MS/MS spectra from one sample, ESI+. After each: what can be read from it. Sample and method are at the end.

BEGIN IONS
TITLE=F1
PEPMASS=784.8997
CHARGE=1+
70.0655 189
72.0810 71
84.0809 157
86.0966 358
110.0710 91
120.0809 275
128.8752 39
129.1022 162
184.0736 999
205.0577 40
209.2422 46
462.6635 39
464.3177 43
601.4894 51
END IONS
By mass alone: 129.1022 C6H13N2O+, 120.0809 C8H10N+, 110.0710 C5H8N3+, 86.0966 C5H12N+, 84.0809 C5H10N+, 72.0810 C4H10N+, 70.0655 C4H8N+. Possible markers: 120.0809 (phenylalanine immonium), 84.0809 (lysine or pipecolate immonium), 70.0655 (proline immonium). RT 273 s.

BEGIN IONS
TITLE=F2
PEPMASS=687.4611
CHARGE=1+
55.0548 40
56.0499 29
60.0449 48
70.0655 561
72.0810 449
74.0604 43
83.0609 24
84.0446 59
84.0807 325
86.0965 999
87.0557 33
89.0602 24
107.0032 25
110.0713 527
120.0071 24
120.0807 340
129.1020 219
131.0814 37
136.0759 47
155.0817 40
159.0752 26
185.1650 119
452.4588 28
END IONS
By mass alone: 120.0807 C8H10N+, 110.0713 C5H8N3+, 86.0965 C5H12N+, 84.0807 C5H10N+, 84.0446 C4H6NO+, 72.0810 C4H10N+, 70.0655 C4H8N+. Possible markers: 120.0807 (phenylalanine immonium), 110.0713 (histidine immonium), 86.0965 (leucine or isoleucine immonium). RT 275 s.

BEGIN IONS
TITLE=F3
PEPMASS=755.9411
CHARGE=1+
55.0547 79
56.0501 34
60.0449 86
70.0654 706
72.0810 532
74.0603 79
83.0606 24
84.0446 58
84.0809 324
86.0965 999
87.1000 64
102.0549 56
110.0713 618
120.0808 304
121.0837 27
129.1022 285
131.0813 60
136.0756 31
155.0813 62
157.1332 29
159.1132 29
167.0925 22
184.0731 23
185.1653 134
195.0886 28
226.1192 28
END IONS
By mass alone: 155.0813 C7H11N2O2+, 131.0813 C5H11N2O2+, 129.1022 C6H13N2O+, 120.0808 C8H10N+, 110.0713 C5H8N3+, 102.0549 C4H8NO2+, 86.0965 C5H12N+, 84.0809 C5H10N+, 84.0446 C4H6NO+, 74.0603 C3H8NO+, 72.0810 C4H10N+, 70.0654 C4H8N+, 60.0449 C2H6NO+, 55.0547 C4H7+. Possible markers: 120.0808 (phenylalanine immonium), 110.0713 (histidine immonium), 84.0809 (lysine or pipecolate immonium). RT 270 s.

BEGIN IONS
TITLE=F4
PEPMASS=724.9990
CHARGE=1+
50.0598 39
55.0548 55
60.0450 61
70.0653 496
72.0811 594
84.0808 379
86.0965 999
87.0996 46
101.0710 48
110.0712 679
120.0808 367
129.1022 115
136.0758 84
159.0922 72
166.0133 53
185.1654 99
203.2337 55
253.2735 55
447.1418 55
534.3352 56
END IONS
By mass alone: 159.0922 C10H11N2+, 136.0758 C8H10NO+, 129.1022 C6H13N2O+, 120.0808 C8H10N+, 110.0712 C5H8N3+, 86.0965 C5H12N+, 84.0808 C5H10N+, 72.0811 C4H10N+, 70.0653 C4H8N+, 60.0450 C2H6NO+, 55.0548 C4H7+. Possible markers: 120.0808 (phenylalanine immonium), 110.0712 (histidine immonium), 86.0965 (leucine or isoleucine immonium). RT 274 s.

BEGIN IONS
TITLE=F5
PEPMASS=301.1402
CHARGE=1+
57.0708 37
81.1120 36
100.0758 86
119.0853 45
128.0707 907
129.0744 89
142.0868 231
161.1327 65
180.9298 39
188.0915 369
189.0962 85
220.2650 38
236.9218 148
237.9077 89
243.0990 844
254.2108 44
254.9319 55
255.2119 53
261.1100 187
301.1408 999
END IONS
By mass alone: 161.1327 C12H17+, 142.0868 C7H12NO2+, 128.0707 C6H10NO2+, 100.0758 C5H10NO+. RT 258 s.

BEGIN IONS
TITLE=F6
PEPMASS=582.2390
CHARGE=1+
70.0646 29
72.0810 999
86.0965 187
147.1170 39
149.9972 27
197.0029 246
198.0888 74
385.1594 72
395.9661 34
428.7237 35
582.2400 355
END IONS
Ranked ion formulas (unconfirmed): C32H37N3NaO4S+ 0.08. By mass alone: 86.0965 C5H12N+, 72.0810 C4H10N+. Possible markers: 86.0965 (leucine or isoleucine immonium). RT 326 s.

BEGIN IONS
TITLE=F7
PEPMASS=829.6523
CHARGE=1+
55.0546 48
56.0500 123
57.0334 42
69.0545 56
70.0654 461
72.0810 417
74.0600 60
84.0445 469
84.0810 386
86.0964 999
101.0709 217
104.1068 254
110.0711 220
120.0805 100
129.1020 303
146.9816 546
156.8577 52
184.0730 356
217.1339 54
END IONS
By mass alone: 120.0805 C8H10N+, 110.0711 C5H8N3+, 104.1068 C5H14NO+, 101.0709 C4H9N2O+, 86.0964 C5H12N+, 84.0810 C5H10N+, 84.0445 C4H6NO+, 74.0600 C3H8NO+, 72.0810 C4H10N+, 70.0654 C4H8N+, 56.0500 C3H6N+. Possible markers: 110.0711 (histidine immonium), 104.1068 (choline), 84.0810 (lysine or pipecolate immonium). RT 347 s.

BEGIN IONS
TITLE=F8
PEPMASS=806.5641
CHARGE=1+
60.0812 26
86.0964 182 C5H12N+
104.1069 64 C5H14NO+
124.9995 47 C2H6O4P+
146.9816 126
184.0733 999 C5H15NO4P+
185.0769 22
END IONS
Best ion formula, uncertain: C46H81NO8P+. This ion alone may not settle the call. (p = 0.51). RT 357 s.

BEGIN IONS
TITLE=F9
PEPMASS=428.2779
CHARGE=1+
140.0824 30
305.0706 43
315.9893 34
335.2382 167 C24H31O+ (loss of C2H7NO3)
336.8860 35
428.2775 999 C26H38NO4+ precursor
END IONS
Best ion formula, uncertain: C26H38NO4+. May be an in-source fragment. (p = 0.83). RT 252 s.

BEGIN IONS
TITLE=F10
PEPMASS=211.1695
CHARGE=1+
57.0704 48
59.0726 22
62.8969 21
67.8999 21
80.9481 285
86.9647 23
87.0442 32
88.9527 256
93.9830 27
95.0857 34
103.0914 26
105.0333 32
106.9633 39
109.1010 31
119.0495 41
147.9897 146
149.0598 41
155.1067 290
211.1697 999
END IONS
C13H23O2+; most likely C13H22O2 as [M+H]+. No structure assigned. RT 312 s.

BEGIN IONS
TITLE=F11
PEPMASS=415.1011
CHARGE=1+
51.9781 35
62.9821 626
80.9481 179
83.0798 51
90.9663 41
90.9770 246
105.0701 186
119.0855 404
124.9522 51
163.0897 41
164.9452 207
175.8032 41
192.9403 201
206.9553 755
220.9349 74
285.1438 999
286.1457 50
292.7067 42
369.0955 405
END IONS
Mass differences fit CH2O2 to 369.0955. By mass alone: 119.0855 C9H11+, 105.0701 C8H9+. RT 339 s.

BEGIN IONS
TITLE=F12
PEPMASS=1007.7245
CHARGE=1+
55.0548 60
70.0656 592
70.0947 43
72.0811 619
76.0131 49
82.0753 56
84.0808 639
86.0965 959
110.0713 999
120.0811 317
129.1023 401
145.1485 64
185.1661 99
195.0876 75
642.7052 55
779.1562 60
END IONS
By mass alone: 129.1023 C6H13N2O+, 120.0811 C8H10N+, 110.0713 C5H8N3+, 86.0965 C5H12N+, 84.0808 C5H10N+, 72.0811 C4H10N+, 70.0656 C4H8N+, 55.0548 C4H7+. Possible markers: 120.0811 (phenylalanine immonium), 110.0713 (histidine immonium), 86.0965 (leucine or isoleucine immonium). RT 270 s.

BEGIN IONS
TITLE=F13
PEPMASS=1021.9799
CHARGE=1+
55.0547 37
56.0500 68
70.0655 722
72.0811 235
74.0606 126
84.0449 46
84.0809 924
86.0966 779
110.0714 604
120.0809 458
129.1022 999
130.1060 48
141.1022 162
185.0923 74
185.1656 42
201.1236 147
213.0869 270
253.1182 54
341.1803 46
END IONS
By mass alone: 141.1022 C7H13N2O+, 129.1022 C6H13N2O+, 120.0809 C8H10N+, 110.0714 C5H8N3+, 86.0966 C5H12N+, 84.0809 C5H10N+, 74.0606 C3H8NO+, 72.0811 C4H10N+, 70.0655 C4H8N+, 56.0500 C3H6N+. Possible markers: 120.0809 (phenylalanine immonium), 110.0714 (histidine immonium), 86.0966 (leucine or isoleucine immonium). RT 263 s.

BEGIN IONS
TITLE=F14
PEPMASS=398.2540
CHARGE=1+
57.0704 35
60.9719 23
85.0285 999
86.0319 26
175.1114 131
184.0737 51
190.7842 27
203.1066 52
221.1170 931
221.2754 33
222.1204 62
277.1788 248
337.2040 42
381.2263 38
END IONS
Ranked ion formulas (unconfirmed): C21H36NO6+ 0.86. If C21H36NO6+: fragments: 277.1788 C17H25O3+, 221.1170 C13H17O3+, 203.1066 C13H15O2+, 175.1114 C12H15O+, 85.0285 C4H5O2+. RT 356 s.

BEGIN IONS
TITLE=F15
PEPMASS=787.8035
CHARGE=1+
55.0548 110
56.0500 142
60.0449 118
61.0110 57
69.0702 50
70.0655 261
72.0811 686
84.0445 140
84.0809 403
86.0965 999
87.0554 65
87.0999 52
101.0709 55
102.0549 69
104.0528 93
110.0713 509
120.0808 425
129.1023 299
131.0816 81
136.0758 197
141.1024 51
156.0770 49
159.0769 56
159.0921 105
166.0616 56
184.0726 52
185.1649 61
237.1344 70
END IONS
By mass alone: 159.0921 C10H11N2+, 141.1024 C7H13N2O+, 136.0758 C8H10NO+, 131.0816 C5H11N2O2+, 129.1023 C6H13N2O+, 120.0808 C8H10N+, 110.0713 C5H8N3+, 102.0549 C4H8NO2+, 101.0709 C4H9N2O+, 87.0554 C3H7N2O+, 86.0965 C5H12N+, 84.0809 C5H10N+, 84.0445 C4H6NO+, 72.0811 C4H10N+, 70.0655 C4H8N+, 60.0449 C2H6NO+, 56.0500 C3H6N+, 55.0548 C4H7+. Possible markers: 136.0758 (tyrosine immonium), 120.0808 (phenylalanine immonium), 110.0713 (histidine immonium). RT 278 s.

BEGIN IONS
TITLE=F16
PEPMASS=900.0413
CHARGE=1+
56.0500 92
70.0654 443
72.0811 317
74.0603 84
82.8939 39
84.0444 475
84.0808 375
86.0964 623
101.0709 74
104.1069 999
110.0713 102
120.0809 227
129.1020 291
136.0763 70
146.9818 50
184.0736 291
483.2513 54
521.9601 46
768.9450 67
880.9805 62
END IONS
By mass alone: 136.0763 C8H10NO+, 120.0809 C8H10N+, 110.0713 C5H8N3+, 104.1069 C5H14NO+, 101.0709 C4H9N2O+, 86.0964 C5H12N+, 84.0808 C5H10N+, 84.0444 C4H6NO+, 74.0603 C3H8NO+, 72.0811 C4H10N+, 70.0654 C4H8N+, 56.0500 C3H6N+. Possible markers: 120.0809 (phenylalanine immonium), 104.1069 (choline), 84.0808 (lysine or pipecolate immonium). RT 362 s.

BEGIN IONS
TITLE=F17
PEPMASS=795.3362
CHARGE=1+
70.0655 22
86.0966 94
184.0733 159 C9H12O4+•
409.1622 999 C22H26NaO6+
410.1655 130
END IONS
Best ion formula, uncertain: C44H52NaO12+. This ion alone may not settle the call. (p = 0.55). RT 339 s.

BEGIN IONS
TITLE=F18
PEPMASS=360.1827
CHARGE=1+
55.0548 32
67.0546 44 C5H7+
69.0701 34
76.0219 194 C2H6NS+
79.0545 30
81.0701 120 C6H9+
83.0857 34
84.0446 259 C4H6NO+
85.0106 37
85.0649 40 C5H9O+
88.0395 107 C3H6NO2+
93.0699 100 C7H9+
95.0855 239 C7H11+
97.0648 46 C6H9O+
105.0700 51 C8H9+
109.0650 50 C7H9O+
118.0322 311 C4H8NOS+
122.0271 145 C3H8NO2S+
130.0500 999 C5H8NO3+
146.0271 210 C5H8NO2S+
161.1324 36
163.0757 32
169.1046 59 C10H17S+
171.1196 34
179.1431 298 C12H19O+
195.1194 30
254.1573 41 C14H24NOS+
314.1776 142 C16H28NO3S+ (loss of CH2O2)
END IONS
C17H30NO5S+; most likely C17H29NO5S as [M+H]+. No structure assigned. (p = 0.83). RT 304 s.
Ranked candidates for C17H29NO5S [M+H]+: CCCCCCCC=CC(CC(=O)O)SCC(NC(C)=O)C(=O)O (in silico) 0.10; CCCCCCCCC1OC(=O)CC1SCC(NC(C)=O)C(=O)O (in silico) 0.03; other 0.87

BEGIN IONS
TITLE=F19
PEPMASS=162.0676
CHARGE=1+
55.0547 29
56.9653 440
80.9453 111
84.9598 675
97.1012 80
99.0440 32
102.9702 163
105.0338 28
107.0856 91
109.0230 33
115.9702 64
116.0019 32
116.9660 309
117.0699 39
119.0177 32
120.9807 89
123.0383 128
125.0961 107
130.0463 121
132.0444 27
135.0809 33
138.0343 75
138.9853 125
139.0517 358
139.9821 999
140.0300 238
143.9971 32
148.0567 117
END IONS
By mass alone: 97.1012 C7H13+. RT 247 s.
